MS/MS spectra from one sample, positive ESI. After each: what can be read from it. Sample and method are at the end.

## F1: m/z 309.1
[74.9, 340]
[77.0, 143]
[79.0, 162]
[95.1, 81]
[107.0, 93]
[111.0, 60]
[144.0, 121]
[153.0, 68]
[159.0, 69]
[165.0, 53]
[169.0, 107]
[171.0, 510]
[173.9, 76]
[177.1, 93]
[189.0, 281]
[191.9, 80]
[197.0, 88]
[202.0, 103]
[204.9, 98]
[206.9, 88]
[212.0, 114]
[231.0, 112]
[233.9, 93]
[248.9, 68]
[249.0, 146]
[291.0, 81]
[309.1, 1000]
Ion formula C13H18NaO7+; adduct and structure open. This ion alone may not settle the call. Retention 70 s.

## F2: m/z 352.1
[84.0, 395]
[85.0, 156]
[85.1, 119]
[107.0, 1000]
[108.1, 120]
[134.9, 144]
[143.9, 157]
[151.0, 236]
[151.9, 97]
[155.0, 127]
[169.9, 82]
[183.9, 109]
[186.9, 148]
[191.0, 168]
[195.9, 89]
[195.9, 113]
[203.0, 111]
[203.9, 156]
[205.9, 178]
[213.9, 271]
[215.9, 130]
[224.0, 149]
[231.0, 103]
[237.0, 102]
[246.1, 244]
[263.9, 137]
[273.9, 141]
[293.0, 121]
Ion formula probably C17H22NO7+. A better scan would help confirm this. Retention 111 s.

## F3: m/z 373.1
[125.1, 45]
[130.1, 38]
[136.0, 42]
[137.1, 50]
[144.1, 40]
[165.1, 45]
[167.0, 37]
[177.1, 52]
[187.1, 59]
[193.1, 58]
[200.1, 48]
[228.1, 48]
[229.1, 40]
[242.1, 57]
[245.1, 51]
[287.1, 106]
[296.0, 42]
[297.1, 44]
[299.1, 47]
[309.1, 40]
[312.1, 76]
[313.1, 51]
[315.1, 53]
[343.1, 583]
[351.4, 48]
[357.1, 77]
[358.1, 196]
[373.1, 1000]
Ion formula probably C20H21O7+. Confidence 0.55. Retention 187 s.

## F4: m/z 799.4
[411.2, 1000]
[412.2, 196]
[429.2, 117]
Ion formula probably C44H56NaO12+. Confidence 0.70. Retention 213 s.

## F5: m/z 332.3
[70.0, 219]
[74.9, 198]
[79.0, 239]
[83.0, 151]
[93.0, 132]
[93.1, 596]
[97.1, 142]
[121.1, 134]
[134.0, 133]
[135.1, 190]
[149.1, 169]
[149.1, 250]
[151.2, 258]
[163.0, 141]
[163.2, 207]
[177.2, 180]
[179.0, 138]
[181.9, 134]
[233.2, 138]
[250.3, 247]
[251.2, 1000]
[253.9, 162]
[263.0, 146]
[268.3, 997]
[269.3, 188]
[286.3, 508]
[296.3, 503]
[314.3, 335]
Ion formula probably C18H38NO4+. Retention 226 s.

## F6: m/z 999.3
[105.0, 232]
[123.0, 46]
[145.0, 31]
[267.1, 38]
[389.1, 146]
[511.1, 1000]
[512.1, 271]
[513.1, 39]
Ion C56H48NaO16+, likely [2M+Na]+ of C28H24O8; structure open. Class: Benzene and substituted derivatives. This ion alone may not settle the call. Confidence 0.89. Retention 231 s.

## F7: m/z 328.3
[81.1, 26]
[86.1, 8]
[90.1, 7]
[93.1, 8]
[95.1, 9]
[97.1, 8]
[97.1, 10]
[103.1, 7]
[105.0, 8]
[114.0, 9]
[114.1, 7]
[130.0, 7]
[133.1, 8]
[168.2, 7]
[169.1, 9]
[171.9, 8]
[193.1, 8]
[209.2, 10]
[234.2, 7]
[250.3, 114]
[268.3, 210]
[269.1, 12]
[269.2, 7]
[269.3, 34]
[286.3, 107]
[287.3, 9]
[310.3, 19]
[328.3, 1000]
Ion formula probably C19H38NO3+. Confidence 0.87. Retention 234 s.
Possible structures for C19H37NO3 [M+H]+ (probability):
- [(5R)-16-(methylamino)-16-oxohexadecan-5-yl] acetate, CCCCC(CCCCCCCCCCC(=O)NC)OC(C)=O (0.07)
- [(5S)-1-(methylamino)-1-oxohexadecan-5-yl] acetate, CCCCCCCCCCCC(CCCC(=O)NC)OC(C)=O (0.04)
- other (0.89)

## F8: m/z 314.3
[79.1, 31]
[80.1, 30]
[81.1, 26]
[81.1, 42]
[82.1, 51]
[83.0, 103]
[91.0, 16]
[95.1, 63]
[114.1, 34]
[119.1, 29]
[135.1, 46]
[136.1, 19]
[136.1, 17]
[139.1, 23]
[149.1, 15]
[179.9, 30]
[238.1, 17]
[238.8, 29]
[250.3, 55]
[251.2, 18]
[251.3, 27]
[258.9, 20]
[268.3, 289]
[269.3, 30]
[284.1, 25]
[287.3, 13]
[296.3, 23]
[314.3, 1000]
Ion formula probably C18H36NO3+. Confidence 0.89. Retention 236 s.

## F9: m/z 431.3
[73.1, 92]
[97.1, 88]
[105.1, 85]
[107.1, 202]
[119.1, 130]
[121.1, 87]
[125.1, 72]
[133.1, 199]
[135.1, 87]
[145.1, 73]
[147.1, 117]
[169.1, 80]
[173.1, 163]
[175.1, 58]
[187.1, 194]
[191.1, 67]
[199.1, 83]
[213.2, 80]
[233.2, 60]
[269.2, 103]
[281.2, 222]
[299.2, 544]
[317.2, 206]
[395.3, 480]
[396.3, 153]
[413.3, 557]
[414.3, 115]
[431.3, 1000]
Tentatively Hecogenin, CC1CCC2(OC1)OC1CC3C4CCC5CC(O)CCC5(C)C4CC(=O)C3(C)C1C2C (C27H42O4, [M+H]+). Class: Prenol lipids. Confidence 0.62. Retention 244 s.
Possible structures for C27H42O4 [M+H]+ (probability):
- Hecogenin, CC1CCC2(OC1)OC1CC3C4CCC5CC(O)CCC5(C)C4CC(=O)C3(C)C1C2C (0.62)
- CC1CCC2(OC1)OC1C(O)C3C4CCC5CCCCC5(C)C4CC(=O)C3(C)C1C2C (0.06)
- CC1CCC2(OC1)OC1CC3C4CCC5CCCC(O)C5(C)C4CC(=O)C3(C)C1C2C (0.04)
- CC1=C(CCC(C)CO)OC2CC3C4CCC5CC(O)CCC5(C)C4CC(=O)C3(C)C12 (0.04)
- other (0.24)

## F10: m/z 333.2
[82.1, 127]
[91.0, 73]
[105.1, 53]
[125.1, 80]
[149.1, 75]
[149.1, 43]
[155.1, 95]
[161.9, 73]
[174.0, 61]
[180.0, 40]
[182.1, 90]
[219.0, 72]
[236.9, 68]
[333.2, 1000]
Ion formula probably C19H34NaO3+. This ion alone may not settle the call. Retention 260 s.

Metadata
Mass spectrometer: Maxis II HD Bruker q-TOF
Preparation in this study: Pooled natural product standards from 96-well plates; single LC method for both polarities; Maxis II HD Bruker q-TOF, positive ESI, data-dependent MS/MS.
Run type: standard
Dataset: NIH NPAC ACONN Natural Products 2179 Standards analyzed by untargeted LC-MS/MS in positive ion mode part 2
